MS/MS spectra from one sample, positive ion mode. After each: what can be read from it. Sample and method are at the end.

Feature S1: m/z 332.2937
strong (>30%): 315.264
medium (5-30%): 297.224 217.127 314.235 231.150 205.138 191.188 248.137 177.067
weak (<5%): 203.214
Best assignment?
The ion is C22H38NO+. This scan alone may not settle the call. Retention 25.5 min.

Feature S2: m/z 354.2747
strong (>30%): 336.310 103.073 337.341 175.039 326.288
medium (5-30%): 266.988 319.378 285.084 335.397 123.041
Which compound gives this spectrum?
Ion formula probably C22H37NNaO+. Another ion of the same compound would help confirm this. Much of the strong signal is not assigned to this ion. Retention 25.6 min.

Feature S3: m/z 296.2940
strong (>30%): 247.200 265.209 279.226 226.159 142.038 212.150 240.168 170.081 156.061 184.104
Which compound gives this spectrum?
Ion formula probably C19H38NO+. This scan alone may not settle the call. Much of the strong signal is not assigned to this ion. Retention 25.6 min.

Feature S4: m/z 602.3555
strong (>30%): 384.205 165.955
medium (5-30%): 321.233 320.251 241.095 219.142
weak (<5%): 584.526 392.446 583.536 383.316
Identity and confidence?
Likely Cn1c(=O)n(Cc2cc(C(C)(C)C)c(O)c(C(C)(C)C)c2)c(=O)n(Cc2cc(C(C)(C)C)c(O)c(C(C)(C)C)c2)c1=O (C34H49N3O5, [M+Na]+). This scan alone may not settle the call. Retention 25.6 min.
Peak formulas, by exact mass: 241.095 C12H14N2NaO2+; 321.233 C22H29N2+; 384.205 C23H27N3NaO+
Chance of each structure for C34H49N3O5 [M+Na]+: Cn1c(=O)n(Cc2cc(C(C)(C)C)c(O)c(C(C)(C)C)c2)c(=O)n(Cc2cc(C(C)(C)C)c(O)c(C(C)(C)C)c2)c1=O, p=0.73; other, p=0.27

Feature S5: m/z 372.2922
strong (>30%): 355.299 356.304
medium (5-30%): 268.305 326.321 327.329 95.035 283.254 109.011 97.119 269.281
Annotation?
The ion is C21H42NO2S+. This scan alone may not settle the call. Much of the strong signal is not assigned to this ion. Retention 25.7 min.

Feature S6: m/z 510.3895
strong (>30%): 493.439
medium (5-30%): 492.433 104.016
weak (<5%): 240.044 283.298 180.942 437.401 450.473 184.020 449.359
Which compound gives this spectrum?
Ion formula probably C26H57NO6P+. This scan alone may not settle the call. Much of the strong signal is not assigned to this ion. Retention 25.7 min.

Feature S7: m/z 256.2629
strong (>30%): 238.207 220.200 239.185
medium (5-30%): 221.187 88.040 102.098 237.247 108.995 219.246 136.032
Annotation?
Ion formula probably C16H34NO+. Much of the strong signal is not assigned to this ion. Retention 25.7 min.

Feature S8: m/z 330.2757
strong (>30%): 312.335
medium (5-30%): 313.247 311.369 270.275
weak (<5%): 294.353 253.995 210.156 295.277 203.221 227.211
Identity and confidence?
The ion is C20H37NNaO+. Another ion of the same compound would help confirm this. Much of the strong signal is not assigned to this ion. Retention 25.8 min.

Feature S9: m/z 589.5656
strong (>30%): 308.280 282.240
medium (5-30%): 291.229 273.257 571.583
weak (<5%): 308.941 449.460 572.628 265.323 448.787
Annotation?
Ion formula probably C38H73N2O2+. This scan alone may not settle the call. Retention 25.8 min.

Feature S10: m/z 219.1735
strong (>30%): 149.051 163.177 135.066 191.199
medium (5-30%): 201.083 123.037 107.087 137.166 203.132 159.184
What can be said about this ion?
Ion formula probably C15H23O+. This scan alone may not settle the call. Much of the strong signal is not assigned to this ion. Retention 25.8 min.

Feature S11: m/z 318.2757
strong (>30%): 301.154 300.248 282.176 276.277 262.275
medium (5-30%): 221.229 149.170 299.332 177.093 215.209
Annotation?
Ion formula probably C19H37NNaO+. Another ion of the same compound would help confirm this. Much of the strong signal is not assigned to this ion. Retention 25.9 min.

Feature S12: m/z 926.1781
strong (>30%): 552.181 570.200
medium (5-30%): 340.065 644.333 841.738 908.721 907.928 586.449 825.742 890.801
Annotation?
Ion formula probably C28H47N7O20P3S+. Retention 25.9 min.

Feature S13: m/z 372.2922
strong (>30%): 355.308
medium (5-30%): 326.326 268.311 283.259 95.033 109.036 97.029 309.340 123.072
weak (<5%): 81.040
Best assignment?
The ion is C21H42NO2S+. This scan alone may not settle the call. Much of the strong signal is not assigned to this ion. Retention 26.0 min.

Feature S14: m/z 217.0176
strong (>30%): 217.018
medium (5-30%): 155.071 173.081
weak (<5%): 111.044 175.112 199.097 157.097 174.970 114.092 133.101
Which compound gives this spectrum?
Neutral losses: C3H6 to 174.970. By mass alone: 111.044 C6H7O2+. Formula: undetermined. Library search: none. Retention 26.1 min.

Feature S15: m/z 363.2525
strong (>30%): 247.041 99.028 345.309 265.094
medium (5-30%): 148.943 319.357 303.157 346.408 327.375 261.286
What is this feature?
The ion is C22H35O4+. This scan alone may not settle the call. Much of the strong signal is not assigned to this ion. Retention 26.2 min.

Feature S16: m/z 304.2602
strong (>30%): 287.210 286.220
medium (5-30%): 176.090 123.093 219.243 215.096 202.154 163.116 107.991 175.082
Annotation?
The ion is C18H35NNaO+. Another ion of the same compound would help confirm this. Much of the strong signal is not assigned to this ion. Retention 26.2 min.

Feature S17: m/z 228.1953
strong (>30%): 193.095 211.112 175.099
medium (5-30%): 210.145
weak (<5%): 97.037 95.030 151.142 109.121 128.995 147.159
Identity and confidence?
Ion formula probably C13H26NO2+. This scan alone may not settle the call. Much of the strong signal is not assigned to this ion. Retention 26.3 min.

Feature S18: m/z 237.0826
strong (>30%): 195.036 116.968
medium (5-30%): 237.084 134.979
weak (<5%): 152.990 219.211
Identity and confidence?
Reads as calcium adduct ion (CaC8H21O3S+). Retention 26.3 min.

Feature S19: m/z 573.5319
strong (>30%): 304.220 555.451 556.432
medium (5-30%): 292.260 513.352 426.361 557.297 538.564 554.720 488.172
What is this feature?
The ion is C35H70N2NaO2+. Another ion of the same compound would help confirm this. Retention 26.4 min.

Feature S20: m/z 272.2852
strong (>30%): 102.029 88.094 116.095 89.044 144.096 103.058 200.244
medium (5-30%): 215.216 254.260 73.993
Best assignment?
Formula: undetermined. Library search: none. Retention 26.4 min.

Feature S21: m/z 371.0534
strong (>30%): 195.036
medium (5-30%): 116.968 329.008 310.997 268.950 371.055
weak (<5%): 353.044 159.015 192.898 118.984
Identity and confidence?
Likely metal adduct ion. Retention 26.4 min.

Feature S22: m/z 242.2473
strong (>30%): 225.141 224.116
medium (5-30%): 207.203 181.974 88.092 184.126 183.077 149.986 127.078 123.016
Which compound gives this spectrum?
Ion formula probably C15H32NO+. This scan alone may not settle the call. Much of the strong signal is not assigned to this ion. Retention 26.4 min.

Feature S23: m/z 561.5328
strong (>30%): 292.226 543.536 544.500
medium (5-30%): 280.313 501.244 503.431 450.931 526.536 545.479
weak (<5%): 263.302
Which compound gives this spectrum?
Ion formula probably C34H70N2NaO2+. Another ion of the same compound would help confirm this. Retention 26.5 min.
Peak formulas, by exact mass: 292.226 C16H31NNaO2+

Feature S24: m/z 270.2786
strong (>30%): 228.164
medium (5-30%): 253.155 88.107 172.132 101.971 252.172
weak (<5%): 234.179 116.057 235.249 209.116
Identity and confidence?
Ion formula probably C17H36NO+. This scan alone may not settle the call. Much of the strong signal is not assigned to this ion. Retention 26.5 min.

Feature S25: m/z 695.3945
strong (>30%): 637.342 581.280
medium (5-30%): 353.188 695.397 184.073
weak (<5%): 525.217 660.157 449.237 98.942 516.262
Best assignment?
Candidate ion formulas, none certain: C32H59N2O14+ (score 0.26, explains 70%). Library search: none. Retention 26.6 min.

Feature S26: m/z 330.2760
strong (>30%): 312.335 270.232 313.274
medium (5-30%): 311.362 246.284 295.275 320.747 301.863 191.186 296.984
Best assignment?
The ion is C20H37NNaO+. Another ion of the same compound would help confirm this. Retention 26.8 min.

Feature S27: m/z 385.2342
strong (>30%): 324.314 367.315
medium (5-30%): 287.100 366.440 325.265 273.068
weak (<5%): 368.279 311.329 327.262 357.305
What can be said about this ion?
The ion is C22H34NaO4+. This scan alone may not settle the call. Much of the strong signal is not assigned to this ion. Retention 26.8 min.

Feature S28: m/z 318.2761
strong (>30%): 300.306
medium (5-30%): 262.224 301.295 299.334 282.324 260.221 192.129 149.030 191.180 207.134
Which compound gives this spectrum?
Ion formula probably C19H37NNaO+. Another ion of the same compound would help confirm this. Much of the strong signal is not assigned to this ion. Retention 26.9 min.

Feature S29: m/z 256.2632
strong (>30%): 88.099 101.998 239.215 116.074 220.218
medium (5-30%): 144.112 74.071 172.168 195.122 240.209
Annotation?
Ion formula probably C16H34NO+. This scan alone may not settle the call. Much of the strong signal is not assigned to this ion. Retention 26.9 min.

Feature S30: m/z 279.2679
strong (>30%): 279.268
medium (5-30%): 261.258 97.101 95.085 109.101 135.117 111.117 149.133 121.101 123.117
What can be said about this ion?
Tentatively the lipid FA 19:1 (C19H36O2, [M+H-H2O]+). Retention 26.9 min.
Peak formulas, by exact mass: 95.085 C7H11+; 97.101 C7H13+; 109.101 C8H13+; 111.117 C8H15+; 121.101 C9H13+; 123.117 C9H15+; 135.117 C10H15+; 149.133 C11H17+; 261.258 C19H33+ (H2O lost); 279.268 C19H35O+ (precursor)

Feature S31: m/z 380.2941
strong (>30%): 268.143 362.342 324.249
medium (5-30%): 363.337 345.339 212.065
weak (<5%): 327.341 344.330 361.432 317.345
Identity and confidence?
The ion is C26H38NO+. This scan alone may not settle the call. Much of the strong signal is not assigned to this ion. Retention 27.1 min.

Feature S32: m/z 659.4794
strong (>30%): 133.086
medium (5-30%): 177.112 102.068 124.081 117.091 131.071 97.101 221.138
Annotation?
By mass alone: 133.086 C6H13O3+, 131.071 C6H11O3+, 117.091 C6H13O2+, 97.101 C7H13+. Commonly read as 133.086 (polyethylene glycol unit), though other structures fit. Formula: undetermined. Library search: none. Retention 27.1 min.

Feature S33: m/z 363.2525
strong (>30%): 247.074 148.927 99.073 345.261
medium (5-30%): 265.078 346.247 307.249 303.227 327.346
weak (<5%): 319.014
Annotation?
The ion is C22H35O4+. This scan alone may not settle the call. Much of the strong signal is not assigned to this ion. Retention 27.2 min.

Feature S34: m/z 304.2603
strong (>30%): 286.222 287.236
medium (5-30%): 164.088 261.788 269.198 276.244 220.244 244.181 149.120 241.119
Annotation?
The ion is C18H35NNaO+. Another ion of the same compound would help confirm this. Much of the strong signal is not assigned to this ion. Retention 27.3 min.

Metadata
Organism or sample type: Homo sapiens
Acquired on: LTQ Orbitrap Velos
This injection: treatment: MERS-CoV delta35 mutant infection; material: Calu-3 2B4 cells; time: 24 hours; method: lipidomics, positive mode
Study: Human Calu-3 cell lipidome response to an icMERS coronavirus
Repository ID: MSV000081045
